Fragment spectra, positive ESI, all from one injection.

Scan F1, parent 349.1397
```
> 89.0599 <198> C4H9O2+
> 124.0758 <633> C7H10NO+
> 133.0861 <110> C6H13O3+
> 138.0915 <58> C8H12NO+
> 139.0755 <65> C8H11O2+
> 156.1022 <999> C8H14NO2+
> 194.0453 <53> C9H8NO4+
> 285.1487 <60>
> 303.1243 <62>
> 303.1598 <55>
> 317.1158 <60>
> 317.1938 <290>
> 331.0916 <136>
> 331.1558 <87>
```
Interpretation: Ion formula probably C17H21N2O6+. This spectrum alone may not be enough to confirm it. Retention 293 s.

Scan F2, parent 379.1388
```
> 241.1221 <256> C16H17O2+
> 269.1176 <255> C17H17O3+
> 287.1289 <311> C17H19O4+
> 297.1484 <245>
> 315.1234 <442> C18H19O5+
> 315.1597 <340>
> 333.1345 <323> C18H21O6+
> 343.1186 <308> C19H19O6+
> 343.1561 <294>
> 347.1220 <244>
> 347.1608 <340>
> 361.1319 <599>
> 361.1698 <375>
> 379.1406 <999> C19H23O8+ precursor
```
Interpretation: Composition C19H23O8+; not identified further. Retention 288 s.

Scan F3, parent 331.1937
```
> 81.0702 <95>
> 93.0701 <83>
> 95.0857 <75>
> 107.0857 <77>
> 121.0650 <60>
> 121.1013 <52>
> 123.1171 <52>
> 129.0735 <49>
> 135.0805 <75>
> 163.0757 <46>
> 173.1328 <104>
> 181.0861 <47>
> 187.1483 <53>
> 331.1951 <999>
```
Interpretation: By mass alone: 173.1328 C13H17+, 123.1171 C9H15+, 121.1013 C9H13+, 121.0650 C8H9O+, 107.0857 C8H11+, 95.0857 C7H11+, 93.0701 C7H9+, 81.0702 C6H9+. Formula candidates: C17H31O4S+ (score 0.32, explains 91%). Retention 300 s.

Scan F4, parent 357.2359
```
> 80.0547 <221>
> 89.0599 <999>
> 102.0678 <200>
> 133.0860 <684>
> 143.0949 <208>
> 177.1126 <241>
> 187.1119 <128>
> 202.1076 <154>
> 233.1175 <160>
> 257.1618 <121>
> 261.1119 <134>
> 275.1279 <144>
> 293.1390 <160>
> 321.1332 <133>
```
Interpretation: By mass alone: 133.0860 C6H13O3+, 89.0599 C4H9O2+. Possible markers: 133.0860 (polyethylene glycol unit), 89.0599 (polyethylene glycol unit). Retention 294 s.

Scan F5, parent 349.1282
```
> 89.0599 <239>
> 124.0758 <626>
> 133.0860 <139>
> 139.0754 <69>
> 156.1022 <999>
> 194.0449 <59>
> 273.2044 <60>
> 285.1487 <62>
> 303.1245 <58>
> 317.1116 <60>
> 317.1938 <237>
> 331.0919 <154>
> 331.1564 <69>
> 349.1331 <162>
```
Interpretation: Composition C18H21O7+; not identified further. This scan alone may not settle the call. Retention 293 s.

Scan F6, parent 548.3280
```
> 87.0442 <60> C4H7O2+
> 89.0599 <395> C4H9O2+ (piece *CCOCCO)
> 103.0391 <27>
> 117.0548 <999> C5H9O3+
> 133.0861 <292> C6H13O3+ (piece *CCOCCOCCO)
> 161.0812 <110> C7H13O4+
> 177.1125 <82> C8H17O4+ (piece *CCOCCOCCOCCO)
> 531.2994 <38>
> 548.3223 <37> C23H50NO13+ precursor
```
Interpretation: Likely COC(=O)COCCOCCOCCOCCOCCOCCOCCOCCOCCOCCO (C23H46O13, [M+NH4]+). Class: Carboxylic acids and derivatives. Retention 299 s.
Chance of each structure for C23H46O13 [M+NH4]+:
- COC(=O)COCCOCCOCCOCCOCCOCCOCCOCCOCCOCCO (0.73)
- O=C(O)CCOCCOCCOCCOCCOCCOCCOCCOCCOCCOCCO (0.04)
- other (0.23)

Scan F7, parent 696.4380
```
> 87.0443 <162> C4H7O2+
> 89.0599 <999> C4H9O2+ (piece *CCOCCO)
> 131.0704 <50> C6H11O3+
> 133.0861 <599> C6H13O3+ (piece *CCOCCOCCO)
> 175.0967 <40> C8H15O4+
> 177.1124 <185> C8H17O4+ (piece *CCOCCOCCOCCO)
> 221.1385 <30>
> 447.3475 <20>
> 679.4139 <33>
```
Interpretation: Likely HO-PEG15-OH, OCCOCCOCCOCCOCCOCCOCCOCCOCCOCCOCCOCCOCCOCCOCCO (C30H62O16, [M+NH4]+). Class: Organooxygen compounds. Retention 293 s.
Chance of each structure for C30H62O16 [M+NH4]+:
- HO-PEG15-OH, OCCOCCOCCOCCOCCOCCOCCOCCOCCOCCOCCOCCOCCOCCOCCO (0.89)
- other (0.11)

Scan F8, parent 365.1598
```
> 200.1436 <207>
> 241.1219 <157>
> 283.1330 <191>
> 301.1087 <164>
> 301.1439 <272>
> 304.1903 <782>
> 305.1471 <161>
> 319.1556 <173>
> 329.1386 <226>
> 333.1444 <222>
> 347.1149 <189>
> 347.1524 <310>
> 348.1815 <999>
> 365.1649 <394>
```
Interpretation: Likely formula C19H24O7 ([M+H]+, ion C19H25O7+). Retention 290 s.

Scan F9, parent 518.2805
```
> 87.0443 <87> C4H7O2+
> 89.0599 <70> C4H9O2+
> 103.0391 <551> C4H7O3+
> 103.0753 <59> C5H11O2+
> 117.0548 <999> C5H9O3+
> 131.0703 <22>
> 133.0860 <50> C6H13O3+
> 147.0654 <66> C6H11O4+
> 161.0813 <132> C7H13O4+
> 235.1179 <29>
> 447.3470 <25>
> 518.2766 <48> C21H44NO13+ precursor
```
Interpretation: Tentatively COC(=O)COCCOCCOCCOCCOCCOCCOCCOCCOCC(=O)O (C21H40O13, [M+NH4]+). Class: Carboxylic acids and derivatives. Retention 296 s.
Chance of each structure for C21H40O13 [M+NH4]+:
- COC(=O)COCCOCCOCCOCCOCCOCCOCCOCCOCC(=O)O (0.67)
- other (0.33)

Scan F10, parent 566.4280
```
> 96.0809 <95> C6H10N+
> 113.1074 <45> C6H13N2+
> 114.0915 <343> C6H12NO+
> 209.1651 <306> C12H21N2O+
> 226.1918 <93> C12H24N3O+
> 227.1757 <37> C12H23N2O2+
> 228.1597 <122> C12H22NO3+
> 322.2489 <216> C18H32N3O2+
> 339.2759 <58> C18H35N4O2+
> 341.2440 <43> C18H33N2O4+
> 435.3335 <175> C24H43N4O3+
> 453.3438 <49> C24H45N4O4+
> 548.4175 <410> C30H54N5O4+
> 566.4284 <999> C30H56N5O5+ precursor
```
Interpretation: Tentatively O=C1CCCCCNC(=O)CCCCCNC(=O)CCCCCNC(=O)CCCCCNC(=O)CCCCCN1 (C30H55N5O5, [M+H]+). Retention 295 s.
Chance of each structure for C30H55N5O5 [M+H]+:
- O=C1CCCCCNC(=O)CCCCCNC(=O)CCCCCNC(=O)CCCCCNC(=O)CCCCCN1 (0.58)
- other (0.42)

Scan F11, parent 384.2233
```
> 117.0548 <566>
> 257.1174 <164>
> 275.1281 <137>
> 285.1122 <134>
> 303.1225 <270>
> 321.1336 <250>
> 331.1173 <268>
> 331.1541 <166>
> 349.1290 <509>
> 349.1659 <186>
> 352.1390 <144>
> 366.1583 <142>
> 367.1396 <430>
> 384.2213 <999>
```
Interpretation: Likely formula C16H30O9 ([M+NH4]+, ion C16H34NO9+). Much of the strong signal is not assigned to this ion. Retention 288 s.

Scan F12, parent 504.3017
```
> 87.0442 <53> C4H7O2+
> 89.0599 <360> C4H9O2+ (piece *CCOCCO)
> 103.0391 <66> C4H7O3+
> 103.0755 <53> C5H11O2+
> 117.0548 <999> C5H9O3+
> 133.0861 <257> C6H13O3+ (piece *CCOCCOCCO)
> 147.1017 <26>
> 161.0811 <108> C7H13O4+
> 177.1123 <75> C8H17O4+ (piece *CCOCCOCCOCCO)
> 487.2758 <50> C21H43O12+
```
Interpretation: Likely COC(=O)COCCOCCOCCOCCOCCOCCOCCOCCOCCO (C21H42O12, [M+NH4]+). Class: Carboxylic acids and derivatives. Retention 287 s.
Chance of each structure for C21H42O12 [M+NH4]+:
- COC(=O)COCCOCCOCCOCCOCCOCCOCCOCCOCCO (0.78)
- other (0.22)

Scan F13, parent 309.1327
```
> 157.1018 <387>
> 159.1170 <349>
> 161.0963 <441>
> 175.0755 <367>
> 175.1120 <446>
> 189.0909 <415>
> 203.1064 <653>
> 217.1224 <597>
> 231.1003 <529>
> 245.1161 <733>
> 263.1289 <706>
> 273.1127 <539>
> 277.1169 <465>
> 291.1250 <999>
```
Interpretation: Mass differences fit 2 H2O to 273.1127, CH2O2 + H2O to 245.1161. By mass alone: 159.1170 C12H15+, 157.1018 C12H13+. Retention 295 s.

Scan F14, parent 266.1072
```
> 134.0462 <23>
> 182.0497 <999> C6H8N5S+ (piece *Nc1nc(SC)nc2nc[nH]c12)
> 194.0498 <25>
> 231.0701 <65> C11H11N4S+
> 234.0761 <30>
> 234.1130 <43>
> 248.0961 <167> C11H14N5S+
> 248.1286 <31>
> 266.1066 <769> C11H16N5OS+ precursor
```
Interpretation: Likely CSc1nc(NCC=C(C)CO)c2[nH]cnc2n1 (C11H15N5OS, [M+H]+). Class: Imidazopyrimidines. Retention 287 s.
Chance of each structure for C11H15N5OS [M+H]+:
- CSc1nc(NCC=C(C)CO)c2[nH]cnc2n1 (0.80)
- other (0.20)

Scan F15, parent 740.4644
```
> 87.0443 <186> C4H7O2+
> 89.0599 <999> C4H9O2+ (piece *CCOCCO)
> 117.0911 <31>
> 131.0706 <63> C6H11O3+
> 133.0860 <681> C6H13O3+ (piece *CCOCCOCCO)
> 175.0971 <45> C8H15O4+
> 177.1124 <185> C8H17O4+ (piece *CCOCCOCCOCCO)
> 447.3488 <25>
> 723.4302 <30>
```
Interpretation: Likely HO-PEG16-OH, OCCOCCOCCOCCOCCOCCOCCOCCOCCOCCOCCOCCOCCOCCOCCOCCO (C32H66O17, [M+NH4]+). Class: Organooxygen compounds. Retention 301 s.
Chance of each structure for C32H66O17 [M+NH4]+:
- HO-PEG16-OH, OCCOCCOCCOCCOCCOCCOCCOCCOCCOCCOCCOCCOCCOCCOCCOCCO (0.84)
- other (0.16)

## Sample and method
Source given for the study: environmental samples
MS platform: Q-Exactive
Preparation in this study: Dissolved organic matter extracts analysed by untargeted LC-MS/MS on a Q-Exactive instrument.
Method: Q-Exactive LC-MS/MS
Material: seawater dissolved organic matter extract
Dataset: DOM Scripps Pier - 02162016
